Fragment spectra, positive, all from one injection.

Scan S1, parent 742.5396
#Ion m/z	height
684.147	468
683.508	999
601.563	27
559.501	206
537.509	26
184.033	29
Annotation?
Best ion formula, uncertain: C39H78NNaO8P+. This scan alone may not settle the call. Observed at 1169 s.

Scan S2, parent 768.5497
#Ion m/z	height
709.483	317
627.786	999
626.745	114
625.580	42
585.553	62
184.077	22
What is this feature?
Best ion formula, uncertain: C43H77NO8P+. What was isolated is the M+2 isotope of that ion. Observed at 1171 s.

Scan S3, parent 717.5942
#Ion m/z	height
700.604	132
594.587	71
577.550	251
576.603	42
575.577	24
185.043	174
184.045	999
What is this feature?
Probably SM 35:1;O2, C40H81N2O6P, as [M+H]+. This scan alone may not settle the call. Observed at 1175 s.
Assigned peaks: 594.587 = C38H76NO3+

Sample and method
Organism or sample type: Homo sapiens
Mass spectrometer: LTQ Orbitrap Velos
Time: 48 h
Strain: HEK293T
Treatment: viral protein E plasmid
Material: cells
Dataset: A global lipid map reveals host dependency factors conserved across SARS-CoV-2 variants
